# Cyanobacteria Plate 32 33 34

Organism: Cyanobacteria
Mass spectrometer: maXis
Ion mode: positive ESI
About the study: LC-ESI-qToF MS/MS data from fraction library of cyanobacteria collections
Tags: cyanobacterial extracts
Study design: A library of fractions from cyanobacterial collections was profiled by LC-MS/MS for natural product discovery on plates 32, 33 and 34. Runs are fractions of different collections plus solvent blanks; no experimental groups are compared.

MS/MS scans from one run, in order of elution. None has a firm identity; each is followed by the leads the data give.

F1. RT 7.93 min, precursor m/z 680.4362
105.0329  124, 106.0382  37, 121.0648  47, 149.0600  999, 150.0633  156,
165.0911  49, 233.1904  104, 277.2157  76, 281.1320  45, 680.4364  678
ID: Tentatively CCCCCCCCc1ccc(OCCOCCOCCOCCOCCOCCOCCOCCOC(=O)c2ccccc2)cc1 (C37H58O10, [M+NH4]+). Estimated probability 0.67.
Structure candidates for C37H58O10 [M+NH4]+, most likely first: CCCCCCCCc1ccc(OCCOCCOCCOCCOCCOCCOCCOCCOC(=O)c2ccccc2)cc1: 67%; none of these: 33%
Peaks: 105.0329: C7H5O+; 121.0648: C8H9O+; 149.0600: C9H9O2+; 165.0911: C10H13O2+; 233.1904: C16H25O+; 277.2157: C18H29O2+; 281.1320: C22H17+; 680.4364: precursor

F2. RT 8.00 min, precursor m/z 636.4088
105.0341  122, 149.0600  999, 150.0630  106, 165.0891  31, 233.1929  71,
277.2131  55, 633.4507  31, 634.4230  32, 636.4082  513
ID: C35H58NO9+; most likely C35H54O9 as [M+NH4]+. No structure assigned. Likely class: Benzene and substituted derivatives. Estimated probability 0.89.
Structure candidates for C35H54O9 [M+NH4]+, most likely first: CC(C)(C)CC(C)(C)c1ccc(OCCOCCOCCOCCOCCOCCOCCOC(=O)c2ccccc2)cc1 (in silico): 17%; CCCCCCCCc1ccc(OCCOCCOCCOCCOCCOCCOCCOC(=O)c2ccccc2)cc1: 4%; none of these: 79%
Peaks: 105.0341: C7H5O+; 149.0600: C9H9O2+; 636.4082: precursor

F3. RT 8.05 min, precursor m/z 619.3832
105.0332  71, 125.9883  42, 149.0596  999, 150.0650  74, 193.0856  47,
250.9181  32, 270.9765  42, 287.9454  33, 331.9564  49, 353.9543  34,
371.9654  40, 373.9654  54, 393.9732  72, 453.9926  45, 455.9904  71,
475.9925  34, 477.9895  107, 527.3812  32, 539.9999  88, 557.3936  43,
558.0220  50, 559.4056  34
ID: Best ion formula, uncertain: C35H55O9+. This ion alone may not settle the call. Estimated probability 0.83.
Peaks: 105.0332: C7H5O+; 149.0596: C9H9O2+; 193.0856: C11H13O3+

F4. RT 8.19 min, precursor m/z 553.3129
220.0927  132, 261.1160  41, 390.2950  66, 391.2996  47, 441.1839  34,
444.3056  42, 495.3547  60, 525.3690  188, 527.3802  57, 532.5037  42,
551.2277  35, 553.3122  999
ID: The ion is C31H46NaO7+. This ion alone may not settle the call.

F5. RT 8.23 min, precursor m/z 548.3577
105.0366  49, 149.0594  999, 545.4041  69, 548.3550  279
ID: Best ion formula, uncertain: C31H50NO7+. Estimated probability 0.54.
Structure candidates for C31H46O7 [M+NH4]+, most likely first: CCCCCCCCc1ccc(OCCOCCOCCOCCOCCOC(=O)c2ccccc2)cc1: 13%; none of these: 87%
Peaks: 149.0594: C9H9O2+; 548.3550: precursor

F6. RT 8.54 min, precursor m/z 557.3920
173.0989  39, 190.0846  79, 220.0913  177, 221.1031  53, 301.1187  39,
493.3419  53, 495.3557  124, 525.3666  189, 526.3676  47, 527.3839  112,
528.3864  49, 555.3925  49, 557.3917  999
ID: C31H54N2NaO5+; most likely C31H54N2O5 as [M+Na]+. No structure assigned. Estimated probability 0.82.
Structure candidates for C31H54N2O5 [M+Na]+, most likely first: CCCCCCCCCC(C)=CC(CC=CCCC(=O)N(C)C(COC)C(=O)N1CCCC1C(C)=O)OC: 15%; none of these: 85%
Peaks: 190.0846: C9H13NNaO2+; 525.3666: C30H50N2NaO4+ loss of CH4O; 527.3839: C30H52N2NaO4+ loss of CH2O; 557.3917: precursor

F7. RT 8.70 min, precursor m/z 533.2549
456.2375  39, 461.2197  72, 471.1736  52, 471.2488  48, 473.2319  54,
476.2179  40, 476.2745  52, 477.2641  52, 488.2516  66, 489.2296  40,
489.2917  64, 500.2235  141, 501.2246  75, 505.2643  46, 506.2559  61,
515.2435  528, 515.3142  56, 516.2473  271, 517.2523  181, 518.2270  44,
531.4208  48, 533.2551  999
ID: Best ion formula, uncertain: C33H33N4O3+. Estimated probability 0.60.
Peaks: 461.2197: C31H29N2O2+ loss of C2H4N2O; 473.2319: C31H29N4O+ loss of C2H4O2; 477.2641: C31H33N4O+ loss of C2O2; 489.2296: C31H29N4O2+ loss of C2H4O; 500.2235: C32H28N4O2+•; 515.2435: C33H31N4O2+ loss of H2O; 533.2551: precursor

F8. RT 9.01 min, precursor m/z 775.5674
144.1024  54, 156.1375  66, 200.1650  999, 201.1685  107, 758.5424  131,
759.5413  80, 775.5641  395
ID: Losses from the precursor: NH3 to 758.5424. Fragments with one fitting formula: 144.1024 C7H14NO2+.

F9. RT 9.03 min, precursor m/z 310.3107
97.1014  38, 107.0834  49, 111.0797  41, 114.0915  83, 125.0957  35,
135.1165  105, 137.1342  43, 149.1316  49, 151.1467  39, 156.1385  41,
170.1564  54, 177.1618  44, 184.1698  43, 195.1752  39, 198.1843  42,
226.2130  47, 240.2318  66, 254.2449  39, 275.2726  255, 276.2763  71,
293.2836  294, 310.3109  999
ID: Probably FA 20:1 amide, C20H39NO, as [M+H]+. Estimated probability 0.75.
Peaks: 97.1014: C7H13+; 111.0797: C7H11O+; 114.0915: C6H12NO+; 125.0957: C8H13O+; 135.1165: C10H15+; 149.1316: C11H17+; 156.1385: C9H18NO+; 184.1698: C11H22NO+; 195.1752: C13H23O+; 198.1843: C12H24NO+; 240.2318: C15H30NO+ loss of C5H10; 275.2726: C20H35+ loss of H2O + NH3; 293.2836: C20H37O+ loss of NH3; 310.3109: precursor

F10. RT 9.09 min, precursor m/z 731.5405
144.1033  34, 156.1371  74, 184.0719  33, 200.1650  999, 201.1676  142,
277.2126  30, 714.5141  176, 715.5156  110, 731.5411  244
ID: Ranked ion formulas (unconfirmed): C43H75N2O5S+ (89% of fragment height). Losses from the precursor: NH3 to 714.5141.

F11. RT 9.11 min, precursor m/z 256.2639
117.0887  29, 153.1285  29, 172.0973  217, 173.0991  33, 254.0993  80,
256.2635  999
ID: Best ion formula, uncertain: C16H34NO+.

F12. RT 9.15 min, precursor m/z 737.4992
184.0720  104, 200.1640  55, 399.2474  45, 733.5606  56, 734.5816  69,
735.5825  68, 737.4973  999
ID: Best ion formula, uncertain: C41H71NO8P+. The selected precursor is its M+1 isotope peak.

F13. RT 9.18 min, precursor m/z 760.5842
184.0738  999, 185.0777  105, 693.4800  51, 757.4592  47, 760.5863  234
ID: C42H83NO8P+; most likely C42H82NO8P as [M+H]+. No structure assigned. Likely class: Glycerophospholipids. Estimated probability 0.93.
Peaks: 184.0738: C5H15NO4P+; 760.5863: precursor

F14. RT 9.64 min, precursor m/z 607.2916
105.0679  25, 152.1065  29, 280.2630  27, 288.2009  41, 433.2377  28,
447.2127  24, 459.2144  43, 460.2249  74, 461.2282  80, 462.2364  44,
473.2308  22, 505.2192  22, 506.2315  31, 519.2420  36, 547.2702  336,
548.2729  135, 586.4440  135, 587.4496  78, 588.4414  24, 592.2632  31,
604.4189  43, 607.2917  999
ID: Best ion formula, uncertain: C36H39N4O5+. Estimated probability 0.57.
Peaks: 152.1065: C9H14NO+; 459.2144: C29H31O5+; 461.2282: C27H31N3O4+•; 462.2364: C27H32N3O4+; 506.2315: C33H32NO4+; 519.2420: C32H31N4O3+ loss of C4H8O2; 547.2702: C34H35N4O3+ loss of C2H4O2; 607.2917: precursor

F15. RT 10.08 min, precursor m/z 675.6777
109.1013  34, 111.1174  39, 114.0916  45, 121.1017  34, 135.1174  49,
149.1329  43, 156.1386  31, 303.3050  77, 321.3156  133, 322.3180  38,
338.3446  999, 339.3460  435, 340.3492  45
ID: The ion is C44H87N2O2+.

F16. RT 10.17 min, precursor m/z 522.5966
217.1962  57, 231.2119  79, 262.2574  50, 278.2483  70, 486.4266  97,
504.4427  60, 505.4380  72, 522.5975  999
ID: Best ion formula, uncertain: C36H76N+.

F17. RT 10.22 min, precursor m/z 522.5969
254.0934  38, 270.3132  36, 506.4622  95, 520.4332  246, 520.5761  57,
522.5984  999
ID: Best ion formula, uncertain: C36H76N+. This scan alone may not settle the call.

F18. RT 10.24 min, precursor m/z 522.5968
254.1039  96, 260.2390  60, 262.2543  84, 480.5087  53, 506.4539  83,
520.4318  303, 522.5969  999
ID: Best ion formula, uncertain: C36H76N+.

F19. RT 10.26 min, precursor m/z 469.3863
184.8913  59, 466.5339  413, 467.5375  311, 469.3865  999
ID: The ion is C26H54NaO5+. This ion alone may not settle the call.

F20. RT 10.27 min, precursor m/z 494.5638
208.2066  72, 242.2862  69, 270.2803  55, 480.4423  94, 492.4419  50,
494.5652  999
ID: Best ion formula, uncertain: C34H72N+. This scan alone may not settle the call.

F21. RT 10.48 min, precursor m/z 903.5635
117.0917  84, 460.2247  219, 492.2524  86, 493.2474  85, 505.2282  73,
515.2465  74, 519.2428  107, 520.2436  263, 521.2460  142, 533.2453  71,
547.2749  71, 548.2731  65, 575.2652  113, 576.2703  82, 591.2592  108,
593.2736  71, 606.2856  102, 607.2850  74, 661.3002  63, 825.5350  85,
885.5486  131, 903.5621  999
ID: C55H75N4O7+; most likely C55H74N4O7 as [M+H]+. No structure assigned. This scan alone may not settle the call. Estimated probability 0.72.
Peaks: 117.0917: C6H13O2+; 519.2428: C34H33NO4+•; 520.2436: C29H34N3O6+; 521.2460: C33H33N2O4+; 533.2453: C34H33N2O4+; 547.2749: C36H37NO4+•; 548.2731: C31H38N3O6+; 575.2652: C35H35N4O4+; 591.2592: C35H35N4O5+; 593.2736: C35H37N4O5+; 606.2856: C38H40NO6+; 661.3002: C39H41N4O6+; 885.5486: C55H73N4O6+ loss of H2O; 903.5621: precursor

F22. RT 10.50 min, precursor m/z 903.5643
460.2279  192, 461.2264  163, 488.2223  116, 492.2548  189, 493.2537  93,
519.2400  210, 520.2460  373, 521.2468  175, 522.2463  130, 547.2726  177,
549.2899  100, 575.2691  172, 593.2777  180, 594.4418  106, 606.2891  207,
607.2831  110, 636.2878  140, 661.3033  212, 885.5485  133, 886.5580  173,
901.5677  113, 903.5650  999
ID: C55H75N4O7+; most likely C55H74N4O7 as [M+H]+. No structure assigned. This scan alone may not settle the call. Estimated probability 0.71.
Peaks: 460.2279: C32H30NO2+; 488.2223: C33H30NO3+; 492.2548: C33H34NO3+; 493.2537: C37H33O+; 522.2463: C30H36NO7+; 547.2726: C34H35N4O3+; 549.2899: C36H39NO4+•; 575.2691: C37H37NO5+•; 593.2777: C35H37N4O5+; 594.4418: C40H56N3O+; 607.2831: C37H39N2O6+; 661.3033: C39H41N4O6+; 885.5485: C55H73N4O6+ loss of H2O; 886.5580: C55H74N4O6+•; 903.5650: precursor
